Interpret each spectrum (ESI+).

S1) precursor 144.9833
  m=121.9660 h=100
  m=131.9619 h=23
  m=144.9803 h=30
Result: Reads as inorganic or metal-containing ion. Observed at 10.3 min.

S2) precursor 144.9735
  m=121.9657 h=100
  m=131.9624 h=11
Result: Reads as inorganic or metal-containing ion. Observed at 10.4 min.

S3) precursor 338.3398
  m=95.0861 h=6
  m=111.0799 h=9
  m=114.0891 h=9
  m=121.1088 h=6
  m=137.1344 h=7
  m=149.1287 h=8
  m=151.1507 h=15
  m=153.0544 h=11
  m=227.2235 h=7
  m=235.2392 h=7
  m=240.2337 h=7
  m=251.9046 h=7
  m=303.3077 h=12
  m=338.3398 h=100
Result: Best ion formula, uncertain: C22H44NO+. This scan alone may not settle the call. Observed at 9.0 min.

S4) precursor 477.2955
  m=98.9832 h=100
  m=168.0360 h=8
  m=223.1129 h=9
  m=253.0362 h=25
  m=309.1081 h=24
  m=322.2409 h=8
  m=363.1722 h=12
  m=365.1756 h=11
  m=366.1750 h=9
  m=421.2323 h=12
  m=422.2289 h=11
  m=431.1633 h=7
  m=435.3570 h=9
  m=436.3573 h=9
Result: Mass differences fit C4H8 to 421.2323. Observed at 8.9 min.

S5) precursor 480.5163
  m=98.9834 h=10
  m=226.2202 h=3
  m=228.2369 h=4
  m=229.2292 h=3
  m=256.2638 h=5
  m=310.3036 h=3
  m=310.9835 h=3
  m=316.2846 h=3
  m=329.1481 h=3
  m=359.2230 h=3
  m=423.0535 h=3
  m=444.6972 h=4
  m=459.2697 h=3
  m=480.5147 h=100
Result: Best ion formula, uncertain: C32H66NO+. This scan alone may not settle the call. Observed at 9.4 min.

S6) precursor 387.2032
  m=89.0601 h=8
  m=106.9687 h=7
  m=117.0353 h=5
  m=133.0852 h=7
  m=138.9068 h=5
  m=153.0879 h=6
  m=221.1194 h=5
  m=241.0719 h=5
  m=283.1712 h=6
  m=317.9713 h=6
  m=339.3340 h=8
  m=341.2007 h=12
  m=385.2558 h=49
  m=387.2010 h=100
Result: By mass alone: 89.0601 C4H9O2+. Possible markers: 89.0601 (polyethylene glycol unit). Observed at 9.4 min.

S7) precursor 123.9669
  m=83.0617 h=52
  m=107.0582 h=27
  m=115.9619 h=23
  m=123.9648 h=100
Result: Reads as inorganic or metal-containing ion. This scan alone may not settle the call. Observed at 10.3 min.

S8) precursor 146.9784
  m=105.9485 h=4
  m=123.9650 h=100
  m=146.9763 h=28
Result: Reads as inorganic or metal-containing ion. Observed at 10.4 min.

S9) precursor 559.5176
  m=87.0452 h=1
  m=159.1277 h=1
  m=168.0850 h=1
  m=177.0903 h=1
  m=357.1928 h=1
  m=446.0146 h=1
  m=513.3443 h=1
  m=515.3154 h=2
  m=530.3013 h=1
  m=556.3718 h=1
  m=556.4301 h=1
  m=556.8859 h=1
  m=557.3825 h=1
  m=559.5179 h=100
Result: Best ion formula, uncertain: C34H68N2NaO2+. This ion alone may not settle the call. Observed at 10.4 min.

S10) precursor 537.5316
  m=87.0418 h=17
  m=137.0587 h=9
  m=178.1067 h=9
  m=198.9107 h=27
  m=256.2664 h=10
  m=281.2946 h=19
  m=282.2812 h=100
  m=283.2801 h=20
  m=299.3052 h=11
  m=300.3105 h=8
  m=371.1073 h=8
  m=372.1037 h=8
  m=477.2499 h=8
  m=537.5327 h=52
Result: Best ion formula, uncertain: C34H69N2O2+. This scan alone may not settle the call. Observed at 9.2 min.

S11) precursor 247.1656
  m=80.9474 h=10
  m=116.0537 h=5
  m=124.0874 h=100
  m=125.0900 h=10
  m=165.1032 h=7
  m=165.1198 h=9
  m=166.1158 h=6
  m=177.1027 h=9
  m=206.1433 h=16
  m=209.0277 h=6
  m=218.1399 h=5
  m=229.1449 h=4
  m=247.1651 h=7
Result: Best ion formula, uncertain: C12H19N6+. This scan alone may not settle the call. Observed at 9.6 min.
Peak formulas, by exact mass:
- 247.1651 = precursor
- 218.1399 = C11H16N5+ (loss of CH3N)
- 124.0874 = C6H10N3+

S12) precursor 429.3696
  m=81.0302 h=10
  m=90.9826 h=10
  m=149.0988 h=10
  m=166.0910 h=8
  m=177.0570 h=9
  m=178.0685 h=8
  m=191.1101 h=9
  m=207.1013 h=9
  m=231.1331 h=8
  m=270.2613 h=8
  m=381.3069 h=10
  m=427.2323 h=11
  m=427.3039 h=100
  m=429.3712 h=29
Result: Best ion formula, uncertain: C29H49O2+. This scan alone may not settle the call. Observed at 9.1 min.

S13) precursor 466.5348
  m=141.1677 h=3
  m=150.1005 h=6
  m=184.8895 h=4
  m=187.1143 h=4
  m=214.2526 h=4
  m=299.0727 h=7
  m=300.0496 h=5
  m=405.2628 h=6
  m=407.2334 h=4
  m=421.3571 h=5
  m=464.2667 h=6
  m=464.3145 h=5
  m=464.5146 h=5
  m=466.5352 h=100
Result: Best ion formula, uncertain: C32H68N+. This scan alone may not settle the call. Observed at 9.8 min.

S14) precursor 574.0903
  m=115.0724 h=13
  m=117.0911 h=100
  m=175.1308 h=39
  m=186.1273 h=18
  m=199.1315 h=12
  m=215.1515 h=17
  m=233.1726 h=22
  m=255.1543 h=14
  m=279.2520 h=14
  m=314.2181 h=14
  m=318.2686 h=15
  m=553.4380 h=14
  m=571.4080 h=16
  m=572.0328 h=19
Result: By mass alone: 117.0911 C6H13O2+. Observed at 9.0 min.

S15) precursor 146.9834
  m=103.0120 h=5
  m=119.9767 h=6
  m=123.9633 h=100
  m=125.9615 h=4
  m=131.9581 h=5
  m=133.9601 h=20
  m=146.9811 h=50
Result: Reads as inorganic or metal-containing ion. Observed at 10.4 min.

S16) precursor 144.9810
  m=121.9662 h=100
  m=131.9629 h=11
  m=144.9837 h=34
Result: Reads as inorganic or metal-containing ion. Observed at 10.1 min.

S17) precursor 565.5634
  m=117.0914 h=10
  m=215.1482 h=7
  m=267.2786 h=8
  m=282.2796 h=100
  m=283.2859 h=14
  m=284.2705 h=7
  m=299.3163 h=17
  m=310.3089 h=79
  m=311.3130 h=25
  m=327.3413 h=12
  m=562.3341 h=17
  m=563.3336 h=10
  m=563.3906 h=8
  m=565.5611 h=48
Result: Tentatively N-[2-(hexadecanoylamino)ethyl]octadecanamide, CCCCCCCCCCCCCCCCCC(=O)NCCNC(=O)CCCCCCCCCCCCCCC or a related isomer (C36H72N2O2, [M+H]+). This scan alone may not settle the call. Observed at 8.8 min.
Peak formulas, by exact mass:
- 565.5611 = precursor
- 310.3089 = C20H40NO+
- 282.2796 = C18H36NO+
- 267.2786 = C17H35N2+
- 117.0914 = C6H13O2+
Candidates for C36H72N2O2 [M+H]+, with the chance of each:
- N-[2-(hexadecanoylamino)ethyl]octadecanamide, CCCCCCCCCCCCCCCCCC(=O)NCCNC(=O)CCCCCCCCCCCCCCC, p=0.66
- not listed, p=0.34

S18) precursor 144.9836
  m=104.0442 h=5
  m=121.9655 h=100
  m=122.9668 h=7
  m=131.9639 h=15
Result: Best ion formula, uncertain: C5H2N2NaS+. This scan alone may not settle the call. Much of the strong signal is not assigned to this ion. Observed at 9.7 min.

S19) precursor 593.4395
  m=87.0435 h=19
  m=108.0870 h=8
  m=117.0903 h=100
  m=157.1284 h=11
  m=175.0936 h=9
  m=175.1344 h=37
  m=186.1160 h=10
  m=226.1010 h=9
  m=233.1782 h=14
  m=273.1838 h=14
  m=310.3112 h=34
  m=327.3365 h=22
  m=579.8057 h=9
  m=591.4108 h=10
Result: A weak lead: HexCer 24:1;O3, C30H57NO9, [M+NH4]+. This scan alone may not settle the call. Observed at 9.2 min.
Peak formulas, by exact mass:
- 327.3365 = C20H43N2O+
- 310.3112 = C20H40NO+
- 273.1838 = C18H25O2+
- 233.1782 = C15H23NO+•
- 175.1344 = C12H17N+•
- 117.0903 = C6H13O2+
- 87.0435 = C4H7O2+

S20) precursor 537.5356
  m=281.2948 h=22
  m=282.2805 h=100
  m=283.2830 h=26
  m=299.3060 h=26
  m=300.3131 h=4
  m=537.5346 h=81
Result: The ion is C34H69N2O2+. This scan alone may not settle the call. Observed at 10.4 min.

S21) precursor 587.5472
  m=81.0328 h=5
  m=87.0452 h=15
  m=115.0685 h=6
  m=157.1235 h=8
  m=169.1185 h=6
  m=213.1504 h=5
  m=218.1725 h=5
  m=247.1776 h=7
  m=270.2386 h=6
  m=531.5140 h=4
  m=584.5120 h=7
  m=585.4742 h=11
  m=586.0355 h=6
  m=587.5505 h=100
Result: Best ion formula, uncertain: C36H72N2NaO2+. This ion alone may not settle the call. Observed at 8.9 min.

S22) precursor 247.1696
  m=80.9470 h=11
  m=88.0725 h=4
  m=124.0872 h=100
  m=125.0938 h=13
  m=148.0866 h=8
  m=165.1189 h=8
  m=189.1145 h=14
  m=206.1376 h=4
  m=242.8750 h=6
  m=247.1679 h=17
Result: The ion is C16H23O2+. This scan alone may not settle the call. Observed at 9.7 min.

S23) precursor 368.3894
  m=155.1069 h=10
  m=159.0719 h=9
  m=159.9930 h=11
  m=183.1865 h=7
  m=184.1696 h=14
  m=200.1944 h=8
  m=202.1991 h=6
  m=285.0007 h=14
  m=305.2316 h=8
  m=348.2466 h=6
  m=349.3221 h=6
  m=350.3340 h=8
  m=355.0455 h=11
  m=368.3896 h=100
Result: Best ion formula, uncertain: C24H50NO+. This scan alone may not settle the call. Observed at 8.8 min.

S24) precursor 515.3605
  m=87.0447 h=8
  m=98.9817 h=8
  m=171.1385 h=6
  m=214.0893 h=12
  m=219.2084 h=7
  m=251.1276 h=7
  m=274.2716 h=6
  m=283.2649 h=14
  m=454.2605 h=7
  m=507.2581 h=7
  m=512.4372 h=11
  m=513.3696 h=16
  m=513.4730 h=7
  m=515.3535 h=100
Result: By mass alone: 171.1385 C10H19O2+, 87.0447 C4H7O2+. Observed at 9.3 min.

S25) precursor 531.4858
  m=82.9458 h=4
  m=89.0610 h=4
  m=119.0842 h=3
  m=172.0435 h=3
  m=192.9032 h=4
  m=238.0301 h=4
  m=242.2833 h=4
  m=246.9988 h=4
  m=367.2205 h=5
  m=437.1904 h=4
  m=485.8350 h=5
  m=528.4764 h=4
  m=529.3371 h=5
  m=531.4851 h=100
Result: Best ion formula, uncertain: C32H64N2NaO2+. This ion alone may not settle the call. Observed at 9.7 min.

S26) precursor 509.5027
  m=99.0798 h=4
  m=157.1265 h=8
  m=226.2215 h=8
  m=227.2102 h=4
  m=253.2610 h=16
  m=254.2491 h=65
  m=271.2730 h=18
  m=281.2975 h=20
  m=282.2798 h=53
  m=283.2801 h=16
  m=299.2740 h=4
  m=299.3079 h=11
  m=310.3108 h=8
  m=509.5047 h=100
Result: Best ion formula, uncertain: C32H65N2O2+. This scan alone may not settle the call. Observed at 9.7 min.

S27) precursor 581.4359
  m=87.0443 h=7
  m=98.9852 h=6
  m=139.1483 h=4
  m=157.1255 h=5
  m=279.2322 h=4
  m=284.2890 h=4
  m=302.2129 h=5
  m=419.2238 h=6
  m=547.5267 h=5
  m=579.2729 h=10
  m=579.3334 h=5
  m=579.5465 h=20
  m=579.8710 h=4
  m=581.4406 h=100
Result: Best ion formula, uncertain: C32H62NaO7+. This ion alone may not settle the call. Observed at 9.2 min.

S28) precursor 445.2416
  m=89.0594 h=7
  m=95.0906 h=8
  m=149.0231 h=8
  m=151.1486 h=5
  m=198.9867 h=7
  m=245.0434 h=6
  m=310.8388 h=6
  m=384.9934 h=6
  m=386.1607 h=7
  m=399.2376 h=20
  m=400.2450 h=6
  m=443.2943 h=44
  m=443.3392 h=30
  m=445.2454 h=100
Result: By mass alone: 151.1486 C11H19+, 89.0594 C4H9O2+. Possible markers: 89.0594 (polyethylene glycol unit). Observed at 9.9 min.

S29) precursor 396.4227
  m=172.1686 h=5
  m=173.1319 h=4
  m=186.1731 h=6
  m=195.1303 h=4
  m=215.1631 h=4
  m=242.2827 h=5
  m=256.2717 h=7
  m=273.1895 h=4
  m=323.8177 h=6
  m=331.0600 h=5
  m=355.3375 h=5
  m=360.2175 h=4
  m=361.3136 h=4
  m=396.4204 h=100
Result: Best ion formula, uncertain: C26H54NO+. This scan alone may not settle the call. Observed at 9.4 min.

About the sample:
Source: Homo sapiens
Acquired on: maXis impact HD
Extract: 90% ethanol-water
Method: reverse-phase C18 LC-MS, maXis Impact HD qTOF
Material: stool (fecal swab)
Data set: American Gut Phase 1 - Metabolomics
Repository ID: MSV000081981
